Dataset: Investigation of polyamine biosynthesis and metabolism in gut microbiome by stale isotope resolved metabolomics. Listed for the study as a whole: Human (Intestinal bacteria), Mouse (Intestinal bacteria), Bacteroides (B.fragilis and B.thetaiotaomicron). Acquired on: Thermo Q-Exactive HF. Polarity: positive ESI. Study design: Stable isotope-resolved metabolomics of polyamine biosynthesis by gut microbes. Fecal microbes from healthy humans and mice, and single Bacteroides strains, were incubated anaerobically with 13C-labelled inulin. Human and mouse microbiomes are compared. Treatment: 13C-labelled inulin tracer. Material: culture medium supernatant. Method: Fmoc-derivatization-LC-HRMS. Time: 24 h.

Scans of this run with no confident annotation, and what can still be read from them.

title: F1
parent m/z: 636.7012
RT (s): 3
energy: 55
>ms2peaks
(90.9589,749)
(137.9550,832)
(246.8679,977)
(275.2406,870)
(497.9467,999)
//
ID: Likely inorganic or metal-containing ion. Confidence 0.65.

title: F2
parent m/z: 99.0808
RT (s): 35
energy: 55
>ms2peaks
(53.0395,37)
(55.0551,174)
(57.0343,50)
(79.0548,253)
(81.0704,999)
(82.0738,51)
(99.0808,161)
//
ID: Neutral losses: H2O to 81.0704. Low-mass fragments fit 81.0704 C6H9+.

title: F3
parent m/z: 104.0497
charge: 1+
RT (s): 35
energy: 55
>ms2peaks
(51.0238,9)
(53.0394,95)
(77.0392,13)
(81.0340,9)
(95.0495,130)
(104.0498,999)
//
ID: The ion is C7H6N+.

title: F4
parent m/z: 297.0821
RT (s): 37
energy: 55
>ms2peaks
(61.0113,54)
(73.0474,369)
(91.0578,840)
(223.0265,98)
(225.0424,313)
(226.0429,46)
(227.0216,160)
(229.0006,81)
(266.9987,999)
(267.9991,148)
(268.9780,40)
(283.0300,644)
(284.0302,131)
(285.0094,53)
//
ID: Likely siloxane background ion. Confidence 0.95.

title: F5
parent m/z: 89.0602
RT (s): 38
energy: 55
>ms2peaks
(57.0344,38)
(61.0292,999) [C2H5O2+ (C2H4 lost)]
(68.9528,21)
(71.0498,40) [C4H7O+ (H2O lost)]
(71.9300,28)
(72.0451,37)
(72.0814,27)
(72.9377,81)
(87.0045,56)
(89.0602,67) [C4H9O2+ precursor]
//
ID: C4H9O2+; most likely C4H8O2 as [M+H]+. No structure assigned. Confidence 0.74.
Ranked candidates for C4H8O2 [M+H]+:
  Ethyl acetate, CCOC(C)=O 24%
  2-methyloxetan-2-ol, CC1(O)CCO1 5%
  2-methoxy-3-methyloxirane, COC1OC1C 4%
  none of these 67%

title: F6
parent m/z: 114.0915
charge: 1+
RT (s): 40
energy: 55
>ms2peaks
(55.0551,388) [C4H7+ (C2H5NO lost)]
(59.0500,153) [C3H7O+ (C3H5N lost)]
(67.0550,61) [C5H7+ (CH5NO lost)]
(69.0706,219) [C5H9+ (CH3NO lost)]
(72.9378,419)
(73.0475,71)
(79.0548,120) [C6H7+ (H2O + NH3 lost)]
(90.9481,125)
(91.0578,199)
(95.0860,69)
(96.0448,48)
(96.0812,86) [C6H10N+ (H2O lost)]
(97.0653,42) [C6H9O+ (NH3 lost)]
(114.0915,999) [C6H12NO+ precursor]
//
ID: C6H12NO+; most likely C6H11NO as [M+H]+. No structure assigned. Confidence 0.84.
Ranked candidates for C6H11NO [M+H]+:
  Caprolactam, OC1=NCCCCC1 42%
  none of these 58%

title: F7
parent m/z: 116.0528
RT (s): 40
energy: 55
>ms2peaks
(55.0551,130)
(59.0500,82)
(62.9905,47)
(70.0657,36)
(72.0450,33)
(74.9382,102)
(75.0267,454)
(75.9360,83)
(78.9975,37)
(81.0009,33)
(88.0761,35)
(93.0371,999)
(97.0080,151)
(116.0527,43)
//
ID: Ion formula probably C5H10NS+. Some main peaks are unassigned, so the spectrum may be mixed.

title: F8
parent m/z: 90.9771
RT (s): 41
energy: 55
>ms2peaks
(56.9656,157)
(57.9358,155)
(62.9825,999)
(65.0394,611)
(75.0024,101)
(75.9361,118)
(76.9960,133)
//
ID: Likely inorganic or metal-containing ion. Confidence 0.80.

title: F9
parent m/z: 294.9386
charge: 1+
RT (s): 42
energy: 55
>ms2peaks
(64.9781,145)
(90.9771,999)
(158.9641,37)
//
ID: Likely salt cluster ion: C4O4F6Na3+. Confidence 0.94.

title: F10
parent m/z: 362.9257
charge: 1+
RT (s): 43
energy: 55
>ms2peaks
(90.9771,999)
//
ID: Likely salt cluster ion: C5H5O10Na6+. Confidence 0.97.

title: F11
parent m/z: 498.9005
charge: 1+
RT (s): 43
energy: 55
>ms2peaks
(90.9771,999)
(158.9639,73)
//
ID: Likely salt cluster ion: C7H3O10F6Na6+. Confidence 0.84.

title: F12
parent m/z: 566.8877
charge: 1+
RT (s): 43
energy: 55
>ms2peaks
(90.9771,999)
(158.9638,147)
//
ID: Likely salt cluster ion: C8H8O16Na9+. Confidence 0.91.

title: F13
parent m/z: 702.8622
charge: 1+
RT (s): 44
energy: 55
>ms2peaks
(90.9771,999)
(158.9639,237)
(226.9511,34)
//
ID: Likely salt cluster ion: C10H10O20Na11+. Confidence 0.90.

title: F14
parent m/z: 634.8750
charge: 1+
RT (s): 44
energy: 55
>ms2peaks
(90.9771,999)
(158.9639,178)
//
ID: Likely salt cluster ion: C9H9O18Na10+. Confidence 0.89.

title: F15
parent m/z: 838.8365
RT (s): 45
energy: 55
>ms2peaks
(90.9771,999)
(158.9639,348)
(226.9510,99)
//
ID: Likely salt cluster ion: C12H12O24Na13+. Confidence 0.90.

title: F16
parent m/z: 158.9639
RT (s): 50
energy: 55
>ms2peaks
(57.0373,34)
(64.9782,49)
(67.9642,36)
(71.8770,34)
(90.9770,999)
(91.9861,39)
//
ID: Likely inorganic or metal-containing ion. Confidence 0.65.

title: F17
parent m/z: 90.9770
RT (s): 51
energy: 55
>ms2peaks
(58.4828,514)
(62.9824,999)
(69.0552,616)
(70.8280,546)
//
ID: Likely inorganic or metal-containing ion. A better scan would help confirm this. Confidence 0.78.

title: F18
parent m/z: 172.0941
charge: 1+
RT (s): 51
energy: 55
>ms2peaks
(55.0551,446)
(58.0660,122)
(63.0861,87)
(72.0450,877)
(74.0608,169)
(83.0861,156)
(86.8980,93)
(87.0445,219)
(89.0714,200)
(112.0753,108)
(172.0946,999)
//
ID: No annotation.

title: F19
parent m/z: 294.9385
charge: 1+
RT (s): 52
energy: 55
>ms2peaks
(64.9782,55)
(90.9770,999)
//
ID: Likely inorganic or metal-containing ion. A better scan would help confirm this. Confidence 0.78.

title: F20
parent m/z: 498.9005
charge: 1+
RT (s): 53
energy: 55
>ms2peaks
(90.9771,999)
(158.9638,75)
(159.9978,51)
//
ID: Likely salt cluster ion: C7H3O10F6Na6+. A better scan would help confirm this. Confidence 0.83.

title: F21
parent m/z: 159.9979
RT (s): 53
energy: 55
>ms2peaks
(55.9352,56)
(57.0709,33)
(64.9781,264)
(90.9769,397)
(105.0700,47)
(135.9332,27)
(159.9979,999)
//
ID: Likely inorganic or metal-containing ion. Confidence 0.80.

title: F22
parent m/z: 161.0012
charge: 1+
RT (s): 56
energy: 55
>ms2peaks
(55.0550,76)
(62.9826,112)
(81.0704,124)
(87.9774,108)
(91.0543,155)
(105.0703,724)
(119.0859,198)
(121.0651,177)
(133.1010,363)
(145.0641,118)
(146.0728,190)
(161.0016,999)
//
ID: Unassigned.

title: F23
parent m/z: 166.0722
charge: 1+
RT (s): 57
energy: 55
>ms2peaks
(55.0298,21) [C2H3N2+ (C4H5N3O lost)]
(69.0454,21) [C3H5N2+ (C3H3N3O lost)]
(81.0451,21) [C4H5N2+ (C2H3N3O lost)]
(96.0560,23) [C4H6N3+ (C2H2N2O lost)]
(107.0241,46) [C5H3N2O+ (CH5N3 lost)]
(123.0666,26) [C5H7N4+ (HNCO lost)]
(124.0505,410) [C5H6N3O+ (CH2N2 lost)]
(125.0536,33)
(142.0609,161)
(143.0638,12)
(148.0617,12)
(149.0455,251) [C6H5N4O+ (NH3 lost)]
(150.0491,36)
(166.0721,999) [C6H8N5O+ precursor]
//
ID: [M+H]+ of C6H7N5O; best candidate, uncertain: 7-MeG, Cn1cnc2nc(N)nc(O)c21. Class: Imidazopyrimidines. Confidence 0.67.
Ranked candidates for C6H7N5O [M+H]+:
  7-MeG, Cn1cnc2nc(N)nc(O)c21 67%
  9-Methylguanine, Cn1cnc2c(O)nc(N)nc21 6%
  none of these 27%

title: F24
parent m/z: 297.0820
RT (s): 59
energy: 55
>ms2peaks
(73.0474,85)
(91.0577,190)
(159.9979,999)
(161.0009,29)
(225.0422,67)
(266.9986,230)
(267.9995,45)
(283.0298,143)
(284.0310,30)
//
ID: Likely siloxane background ion. A better scan would help confirm this. Confidence 0.93. The spectrum may be mixed.

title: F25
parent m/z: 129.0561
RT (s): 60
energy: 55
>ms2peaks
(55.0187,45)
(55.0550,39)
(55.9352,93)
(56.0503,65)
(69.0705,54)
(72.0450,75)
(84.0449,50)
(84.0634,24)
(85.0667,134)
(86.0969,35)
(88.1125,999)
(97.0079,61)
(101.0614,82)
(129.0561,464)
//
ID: No annotation. The spectrum may be mixed.

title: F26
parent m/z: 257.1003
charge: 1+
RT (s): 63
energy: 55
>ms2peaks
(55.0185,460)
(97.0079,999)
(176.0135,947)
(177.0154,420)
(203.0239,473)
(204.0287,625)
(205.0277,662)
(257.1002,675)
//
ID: The ion is C11H14N4NaO2+. This ion alone may not settle the call. Some main peaks are unassigned, so the spectrum may be mixed.

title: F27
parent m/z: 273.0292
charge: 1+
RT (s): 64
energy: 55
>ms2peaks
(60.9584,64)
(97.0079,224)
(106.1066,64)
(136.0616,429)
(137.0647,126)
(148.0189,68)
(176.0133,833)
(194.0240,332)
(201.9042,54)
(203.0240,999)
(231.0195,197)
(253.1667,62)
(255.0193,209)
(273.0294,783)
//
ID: Neutral losses: H2O to 255.0193, C2H2O to 231.0195.

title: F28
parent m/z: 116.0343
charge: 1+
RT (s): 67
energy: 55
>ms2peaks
(54.0348,114) [C3H4N+ (CH2O3 lost)]
(55.0187,967) [C3H3O+ (CH3NO2 lost)]
(55.0550,112)
(56.0139,619) [C2H2NO+ (C2H4O2 lost)]
(59.0499,73)
(60.0088,845) [CH2NO2+ (C3H4O lost)]
(70.0294,734) [C3H4NO+ (CH2O2 lost)]
(70.0659,80)
(74.0604,38)
(75.0268,430)
(87.0444,317)
(88.0397,999) [C3H6NO2+ (CO lost)]
(93.0370,639)
(116.0343,809) [C4H6NO3+ precursor]
//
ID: C4H6NO3+; most likely C4H5NO3 as [M+H]+. No structure assigned. Confidence 0.80.
Ranked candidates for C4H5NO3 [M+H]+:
  N-Hydroxysuccinimide, O=C1CCC(=O)N1O 16%
  5-hydroxyiminooxolan-2-one, O=C1CCC(=NO)O1 3%
  none of these 81%

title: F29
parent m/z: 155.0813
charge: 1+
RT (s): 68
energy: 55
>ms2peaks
(55.0551,35)
(58.0295,24)
(58.0659,837) [C3H8N+ (C4H3NO2 lost)]
(70.0658,999) [C4H8N+ (C3H3NO2 lost)]
(71.0690,32)
(82.0656,392) [C5H8N+ (C2H3NO2 lost)]
(83.0497,62) [C5H7O+ (C2H4N2O lost)]
(85.0401,60) [C3H5N2O+ (C4H6O lost)]
(98.0604,71) [C5H8NO+ (C2H3NO lost)]
(99.0919,162) [C5H11N2+ (C2O2 lost)]
(125.0706,31)
(127.0865,337) [C6H11N2O+ (CO lost)]
(137.0705,27)
(155.0812,774) [C7H11N2O2+ precursor]
//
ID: [M+H]+ of C7H10N2O2; probably Cyclo-prolylglycine, O=C1NCC(=O)N2CCCC12 or a near isomer. Class: Carboxylic acids and derivatives. Confidence 0.87.
Ranked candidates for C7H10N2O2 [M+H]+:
  Cyclo-prolylglycine, O=C1NCC(=O)N2CCCC12 87%
  none of these 13%
